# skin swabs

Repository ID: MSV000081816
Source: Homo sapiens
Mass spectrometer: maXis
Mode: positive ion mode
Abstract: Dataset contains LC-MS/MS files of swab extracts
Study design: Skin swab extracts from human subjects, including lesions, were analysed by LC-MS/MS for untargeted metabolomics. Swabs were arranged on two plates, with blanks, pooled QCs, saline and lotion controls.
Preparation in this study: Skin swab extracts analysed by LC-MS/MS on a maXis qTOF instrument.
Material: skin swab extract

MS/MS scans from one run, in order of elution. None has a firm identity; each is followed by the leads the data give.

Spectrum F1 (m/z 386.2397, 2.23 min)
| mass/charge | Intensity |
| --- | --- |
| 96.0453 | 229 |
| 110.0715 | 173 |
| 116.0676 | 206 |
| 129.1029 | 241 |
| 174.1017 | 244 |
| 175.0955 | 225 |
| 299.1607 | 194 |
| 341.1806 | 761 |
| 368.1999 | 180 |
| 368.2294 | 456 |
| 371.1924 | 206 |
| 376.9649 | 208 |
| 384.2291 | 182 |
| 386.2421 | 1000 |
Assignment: Tentative composition C20H33N3NaO3+. This scan alone may not settle the call. (p = 0.67).
Assigned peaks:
- 96.0453 = C5H6NO+
- 110.0715 = C5H8N3+
- 129.1029 = C6H13N2O+
- 299.1607 = C17H24NaO3+
- 341.1806 = C18H26N2NaO3+
- 368.2294 = C20H31N3NaO2+
- 386.2421 = C20H33N3NaO3+ precursor

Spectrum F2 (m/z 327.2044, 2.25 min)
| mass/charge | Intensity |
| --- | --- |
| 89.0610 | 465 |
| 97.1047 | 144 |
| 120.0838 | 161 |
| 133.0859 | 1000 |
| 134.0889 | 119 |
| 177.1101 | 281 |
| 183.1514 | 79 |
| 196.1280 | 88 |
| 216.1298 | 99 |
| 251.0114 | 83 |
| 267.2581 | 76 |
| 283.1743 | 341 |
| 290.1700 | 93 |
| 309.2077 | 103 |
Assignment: [M+H]+ of C14H30O8; best candidate, uncertain: heptaethylene glycol, OCCOCCOCCOCCOCCOCCOCCO. This scan alone may not settle the call. (p = 0.64).
Assigned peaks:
- 89.0610 = C4H9O2+
- 133.0859 = C6H13O3+
- 177.1101 = C8H17O4+
- 283.1743 = C12H27O7+
Possible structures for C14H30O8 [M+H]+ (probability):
- heptaethylene glycol, OCCOCCOCCOCCOCCOCCOCCO (0.64)
- something else (0.36)

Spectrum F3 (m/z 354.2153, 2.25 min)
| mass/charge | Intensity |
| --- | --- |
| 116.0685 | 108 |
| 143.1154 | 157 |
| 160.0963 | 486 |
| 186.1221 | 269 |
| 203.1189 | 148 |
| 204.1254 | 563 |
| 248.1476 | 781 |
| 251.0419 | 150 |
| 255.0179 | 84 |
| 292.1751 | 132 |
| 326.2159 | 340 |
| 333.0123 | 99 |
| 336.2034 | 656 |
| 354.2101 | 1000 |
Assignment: Neutral losses: H2O to 336.2034.

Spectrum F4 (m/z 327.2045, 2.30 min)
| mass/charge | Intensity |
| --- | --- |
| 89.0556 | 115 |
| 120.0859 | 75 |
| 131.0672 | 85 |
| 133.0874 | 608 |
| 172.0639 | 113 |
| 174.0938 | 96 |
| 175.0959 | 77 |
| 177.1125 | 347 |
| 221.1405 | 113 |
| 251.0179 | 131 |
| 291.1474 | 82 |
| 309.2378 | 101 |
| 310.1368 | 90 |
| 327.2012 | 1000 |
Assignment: Likely heptaethylene glycol, OCCOCCOCCOCCOCCOCCOCCO (C14H30O8, [M+H]+). (p = 0.84).
Assigned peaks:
- 133.0874 = C6H13O3+ (*CCOCCOCCO)
- 175.0959 = C8H15O4+
- 177.1125 = C8H17O4+ (*CCOCCOCCOCCO)
- 221.1405 = C10H21O5+ (*CCOCCOCCOCCOCCO)
- 327.2012 = C14H31O8+ precursor
Possible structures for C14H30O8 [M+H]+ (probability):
- heptaethylene glycol, OCCOCCOCCOCCOCCOCCOCCO (0.84)
- something else (0.16)

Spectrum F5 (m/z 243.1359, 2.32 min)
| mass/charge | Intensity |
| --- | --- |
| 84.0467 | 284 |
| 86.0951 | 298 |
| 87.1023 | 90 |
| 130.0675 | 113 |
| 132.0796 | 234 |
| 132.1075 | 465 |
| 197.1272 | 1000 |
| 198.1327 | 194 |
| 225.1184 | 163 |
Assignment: Ion C11H19N2O4+, likely [M+H]+ of C11H18N2O4; structure open. This scan alone may not settle the call. (p = 0.91).
Assigned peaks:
- 86.0951 = C5H12N+
- 132.0796 = C9H10N+
- 197.1272 = C10H17N2O2+
Possible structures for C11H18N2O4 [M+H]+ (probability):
- Pyroglutamylleucine, CC(C)CC(NC(=O)C1CCC(=O)N1)C(=O)O (0.32)
- PyroglutamylIsoleucine, CCC(C)C(NC(=O)C1CCC(=O)N1)C(=O)O (0.22)
- 2-[(5-oxopyrrolidine-2-carbonyl)amino]hexanoic acid, CCCCC(NC(=O)C1CCC(=O)N1)C(=O)O (0.20)
- something else (0.26)

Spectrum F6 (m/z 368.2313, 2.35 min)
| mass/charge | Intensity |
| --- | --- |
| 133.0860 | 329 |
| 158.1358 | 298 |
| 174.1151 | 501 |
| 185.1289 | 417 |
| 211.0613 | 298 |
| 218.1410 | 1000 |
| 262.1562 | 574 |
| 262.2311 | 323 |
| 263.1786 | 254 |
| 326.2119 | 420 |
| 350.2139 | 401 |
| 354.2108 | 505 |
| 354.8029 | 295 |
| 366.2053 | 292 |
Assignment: Not annotated.

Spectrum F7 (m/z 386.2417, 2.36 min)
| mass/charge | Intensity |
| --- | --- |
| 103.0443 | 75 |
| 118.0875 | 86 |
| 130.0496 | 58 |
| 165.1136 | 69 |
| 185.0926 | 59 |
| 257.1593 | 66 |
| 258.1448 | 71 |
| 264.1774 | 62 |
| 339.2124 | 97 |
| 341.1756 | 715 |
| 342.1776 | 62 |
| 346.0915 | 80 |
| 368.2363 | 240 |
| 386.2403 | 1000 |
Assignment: Tentative composition C20H33N3NaO3+. This scan alone may not settle the call.

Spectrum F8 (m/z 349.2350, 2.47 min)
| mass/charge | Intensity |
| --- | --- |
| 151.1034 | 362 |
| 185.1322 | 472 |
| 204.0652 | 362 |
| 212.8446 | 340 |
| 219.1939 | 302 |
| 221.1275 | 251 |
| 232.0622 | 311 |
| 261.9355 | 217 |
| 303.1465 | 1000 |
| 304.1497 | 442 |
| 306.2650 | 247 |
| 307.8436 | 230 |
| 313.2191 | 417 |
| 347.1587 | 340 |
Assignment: Tentative composition C21H33O4+. This scan alone may not settle the call. Much of the strong signal is not assigned to this ion.

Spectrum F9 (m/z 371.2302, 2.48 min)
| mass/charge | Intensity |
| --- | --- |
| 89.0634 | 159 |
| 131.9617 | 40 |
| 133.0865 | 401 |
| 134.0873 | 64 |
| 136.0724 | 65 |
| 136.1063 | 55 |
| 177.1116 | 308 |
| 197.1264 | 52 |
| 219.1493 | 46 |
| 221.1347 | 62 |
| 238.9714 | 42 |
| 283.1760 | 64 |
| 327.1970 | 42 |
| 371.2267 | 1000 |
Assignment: Tentative composition C16H35O9+. (p = 0.60).
Assigned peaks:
- 133.0865 = C6H13O3+
- 177.1116 = C8H17O4+
- 283.1760 = C12H27O7+
- 327.1970 = C14H31O8+

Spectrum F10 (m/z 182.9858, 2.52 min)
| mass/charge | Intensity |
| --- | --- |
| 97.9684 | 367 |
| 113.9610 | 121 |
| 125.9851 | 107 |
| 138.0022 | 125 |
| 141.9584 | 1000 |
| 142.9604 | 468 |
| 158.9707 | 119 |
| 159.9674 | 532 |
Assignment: Likely inorganic or metal-containing ion. (p = 0.80)

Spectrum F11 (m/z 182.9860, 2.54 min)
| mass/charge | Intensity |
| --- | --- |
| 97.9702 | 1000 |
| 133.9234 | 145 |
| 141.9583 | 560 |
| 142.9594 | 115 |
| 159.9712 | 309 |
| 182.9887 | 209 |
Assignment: Likely iron adduct ion: FeC5H7N2O2+. (p = 0.70)

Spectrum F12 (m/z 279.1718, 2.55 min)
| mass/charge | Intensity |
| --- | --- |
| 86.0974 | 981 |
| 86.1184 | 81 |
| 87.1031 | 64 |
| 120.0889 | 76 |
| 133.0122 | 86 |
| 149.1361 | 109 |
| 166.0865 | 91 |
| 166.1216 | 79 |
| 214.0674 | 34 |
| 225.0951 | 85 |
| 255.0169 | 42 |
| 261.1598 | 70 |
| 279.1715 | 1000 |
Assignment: Ion C15H23N2O3+, likely [M+H]+ of C15H22N2O3; structure open. (p = 0.81).
Assigned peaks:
- 86.0974 = C5H12N+
- 166.0865 = C9H12NO2+
- 166.1216 = C10H16NO+
- 261.1598 = C15H21N2O2+
- 279.1715 = C15H23N2O3+ precursor
Possible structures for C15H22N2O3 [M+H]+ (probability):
- H-Leu-Phe-OH, CC(C)CC(N)C(=O)NC(Cc1ccccc1)C(=O)O (0.18)
- tolycaine, CCN(CC)CC(=O)Nc1c(C)cccc1C(=O)OC (0.04)
- something else (0.78)

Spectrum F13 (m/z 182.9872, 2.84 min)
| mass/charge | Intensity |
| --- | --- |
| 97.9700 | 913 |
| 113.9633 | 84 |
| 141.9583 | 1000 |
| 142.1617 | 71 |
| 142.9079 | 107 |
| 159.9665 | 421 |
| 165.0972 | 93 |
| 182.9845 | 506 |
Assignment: Likely inorganic or metal-containing ion. (p = 0.80)

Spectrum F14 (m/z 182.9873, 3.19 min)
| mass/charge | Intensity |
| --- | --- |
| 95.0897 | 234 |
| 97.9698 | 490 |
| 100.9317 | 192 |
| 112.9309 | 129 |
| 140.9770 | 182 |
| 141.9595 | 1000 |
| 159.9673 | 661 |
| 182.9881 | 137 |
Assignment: Likely iron adduct ion: FeC5H7N2O2+. (p = 0.70)

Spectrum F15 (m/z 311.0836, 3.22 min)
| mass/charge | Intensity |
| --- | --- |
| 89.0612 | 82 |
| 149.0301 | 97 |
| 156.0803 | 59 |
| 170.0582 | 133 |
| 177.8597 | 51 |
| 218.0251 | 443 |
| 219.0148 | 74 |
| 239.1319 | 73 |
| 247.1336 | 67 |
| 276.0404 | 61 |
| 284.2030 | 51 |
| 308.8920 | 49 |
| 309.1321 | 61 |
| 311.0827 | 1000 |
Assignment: Formula candidates: C17H15N2O2S+ 0.19. Neutral losses: C6H10O5 to 149.0301. By mass alone: 89.0612 C4H9O2+.

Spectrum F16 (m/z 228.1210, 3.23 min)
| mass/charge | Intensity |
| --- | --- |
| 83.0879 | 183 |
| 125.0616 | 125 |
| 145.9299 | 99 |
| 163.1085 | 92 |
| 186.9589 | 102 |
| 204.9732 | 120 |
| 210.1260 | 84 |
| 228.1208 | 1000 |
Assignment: Tentative composition C11H18NO4+. This scan alone may not settle the call.

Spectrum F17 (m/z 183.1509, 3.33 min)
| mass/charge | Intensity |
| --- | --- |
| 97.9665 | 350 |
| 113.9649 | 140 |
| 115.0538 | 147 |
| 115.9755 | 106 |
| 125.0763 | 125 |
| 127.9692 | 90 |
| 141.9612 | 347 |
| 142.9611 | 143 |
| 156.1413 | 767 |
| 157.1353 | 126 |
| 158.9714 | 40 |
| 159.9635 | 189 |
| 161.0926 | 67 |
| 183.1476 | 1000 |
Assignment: Tentative composition C10H19N2O+. This scan alone may not settle the call. Much of the strong signal is not assigned to this ion.

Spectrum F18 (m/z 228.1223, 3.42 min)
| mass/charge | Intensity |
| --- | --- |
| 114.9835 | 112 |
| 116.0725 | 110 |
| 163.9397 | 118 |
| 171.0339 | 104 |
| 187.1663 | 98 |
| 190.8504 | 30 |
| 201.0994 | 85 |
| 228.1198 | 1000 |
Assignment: Tentative composition C11H18NO4+. This scan alone may not settle the call.

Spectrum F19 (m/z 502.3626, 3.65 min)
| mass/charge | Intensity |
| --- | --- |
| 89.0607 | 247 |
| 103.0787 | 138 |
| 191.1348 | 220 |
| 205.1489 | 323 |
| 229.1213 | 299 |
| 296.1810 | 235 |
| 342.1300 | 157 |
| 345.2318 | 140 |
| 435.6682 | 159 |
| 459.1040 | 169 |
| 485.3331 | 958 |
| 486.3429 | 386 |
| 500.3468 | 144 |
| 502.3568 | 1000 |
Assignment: Neutral losses: NH3 to 485.3331. By mass alone: 89.0607 C4H9O2+.

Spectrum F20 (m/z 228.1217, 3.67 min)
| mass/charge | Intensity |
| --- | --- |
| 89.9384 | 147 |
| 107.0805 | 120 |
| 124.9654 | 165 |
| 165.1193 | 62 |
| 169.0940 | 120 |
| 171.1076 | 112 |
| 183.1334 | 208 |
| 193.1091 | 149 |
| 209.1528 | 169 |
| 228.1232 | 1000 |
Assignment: Composition C9H19NNaO4+; not identified further. This ion alone may not settle the call.

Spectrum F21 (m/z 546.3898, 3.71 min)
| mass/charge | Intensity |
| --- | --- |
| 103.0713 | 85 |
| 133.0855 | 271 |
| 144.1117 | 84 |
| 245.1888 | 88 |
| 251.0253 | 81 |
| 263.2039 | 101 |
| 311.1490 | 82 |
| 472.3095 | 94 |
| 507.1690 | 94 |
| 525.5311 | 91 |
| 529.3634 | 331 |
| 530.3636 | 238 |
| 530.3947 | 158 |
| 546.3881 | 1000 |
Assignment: Neutral losses: NH3 to 529.3634.

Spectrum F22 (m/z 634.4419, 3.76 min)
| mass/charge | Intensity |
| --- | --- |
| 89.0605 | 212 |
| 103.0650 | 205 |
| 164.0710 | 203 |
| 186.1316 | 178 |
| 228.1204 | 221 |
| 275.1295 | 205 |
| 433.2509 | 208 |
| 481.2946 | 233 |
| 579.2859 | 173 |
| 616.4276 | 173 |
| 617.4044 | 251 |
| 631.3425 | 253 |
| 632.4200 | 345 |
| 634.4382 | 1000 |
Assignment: Neutral losses: H2O to 616.4276. By mass alone: 89.0605 C4H9O2+.

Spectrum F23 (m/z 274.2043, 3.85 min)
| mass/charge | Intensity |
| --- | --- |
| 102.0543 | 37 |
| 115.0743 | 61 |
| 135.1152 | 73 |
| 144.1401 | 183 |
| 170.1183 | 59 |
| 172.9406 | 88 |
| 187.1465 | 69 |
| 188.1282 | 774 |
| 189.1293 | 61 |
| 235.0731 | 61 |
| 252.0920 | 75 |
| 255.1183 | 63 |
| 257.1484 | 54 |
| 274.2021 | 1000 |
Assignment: Tentative composition C14H28NO4+. This scan alone may not settle the call. (p = 0.72).
Assigned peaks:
- 102.0543 = C4H8NO2+
- 115.0743 = C6H11O2+
- 135.1152 = C10H15+
- 170.1183 = C9H16NO2+
- 188.1282 = C9H18NO3+
- 274.2021 = C14H28NO4+ precursor

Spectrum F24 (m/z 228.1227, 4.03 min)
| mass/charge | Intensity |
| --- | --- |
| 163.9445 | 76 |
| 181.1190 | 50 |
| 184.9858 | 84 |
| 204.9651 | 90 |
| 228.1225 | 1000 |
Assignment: Tentative composition C9H19NNaO4+. This ion alone may not settle the call.

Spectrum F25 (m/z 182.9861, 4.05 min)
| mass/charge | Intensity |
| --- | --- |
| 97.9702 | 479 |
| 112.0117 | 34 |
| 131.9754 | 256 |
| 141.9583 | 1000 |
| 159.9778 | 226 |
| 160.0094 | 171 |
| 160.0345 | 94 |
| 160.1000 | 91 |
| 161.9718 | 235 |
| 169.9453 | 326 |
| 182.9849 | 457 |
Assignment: Likely inorganic or metal-containing ion. This scan alone may not settle the call. (p = 0.64)

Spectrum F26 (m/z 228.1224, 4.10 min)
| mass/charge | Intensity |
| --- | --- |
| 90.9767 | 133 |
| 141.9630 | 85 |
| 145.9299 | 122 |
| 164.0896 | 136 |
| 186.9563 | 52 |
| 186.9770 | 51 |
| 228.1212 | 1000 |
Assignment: Composition C9H19NNaO4+; not identified further. This ion alone may not settle the call.

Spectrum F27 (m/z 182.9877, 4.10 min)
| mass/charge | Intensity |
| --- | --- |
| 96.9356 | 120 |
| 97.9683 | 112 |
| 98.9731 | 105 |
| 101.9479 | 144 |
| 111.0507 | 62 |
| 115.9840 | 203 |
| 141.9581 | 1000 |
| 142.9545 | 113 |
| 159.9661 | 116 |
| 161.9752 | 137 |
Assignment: Likely inorganic or metal-containing ion. This scan alone may not settle the call. (p = 0.78)

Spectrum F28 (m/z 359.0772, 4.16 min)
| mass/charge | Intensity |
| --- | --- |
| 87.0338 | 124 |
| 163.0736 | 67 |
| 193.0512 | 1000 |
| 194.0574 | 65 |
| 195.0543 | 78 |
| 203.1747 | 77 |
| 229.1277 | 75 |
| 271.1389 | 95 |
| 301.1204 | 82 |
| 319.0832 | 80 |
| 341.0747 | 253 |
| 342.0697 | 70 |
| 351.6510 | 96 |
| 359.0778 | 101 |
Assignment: Ion C18H15O8+, likely [M+H]+ of C18H14O8; structure open. This scan alone may not settle the call. (p = 0.75).
Assigned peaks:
- 163.0736 = C10H11O2+
- 193.0512 = C10H9O4+
- 359.0778 = C18H15O8+ precursor
Possible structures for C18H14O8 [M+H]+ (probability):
- O=C(OCCOC(=O)c1ccc2c(c1)OCO2)c1ccc2c(c1)OCO2 (0.11)
- O=C(O)c1ccccc1C(=O)OCCOC(=O)c1ccccc1C(=O)O (0.09)
- 4-[2-(4-carboxybenzoyl)oxyethoxycarbonyl]benzoic acid, O=C(O)c1ccc(C(=O)OCCOC(=O)c2ccc(C(=O)O)cc2)cc1 (0.08)
- 3-[2-(3-carboxybenzoyl)oxyethoxycarbonyl]benzoic acid, O=C(O)c1cccc(C(=O)OCCOC(=O)c2cccc(C(=O)O)c2)c1 (0.04)
- something else (0.68)

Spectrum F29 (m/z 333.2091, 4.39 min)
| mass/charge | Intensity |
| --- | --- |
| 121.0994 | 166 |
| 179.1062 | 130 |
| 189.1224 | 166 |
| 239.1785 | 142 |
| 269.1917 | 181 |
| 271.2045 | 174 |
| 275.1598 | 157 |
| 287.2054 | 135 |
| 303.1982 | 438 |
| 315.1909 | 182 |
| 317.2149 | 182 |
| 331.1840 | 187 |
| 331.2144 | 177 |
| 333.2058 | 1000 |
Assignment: Composition C20H29O4+; not identified further. This scan alone may not settle the call.
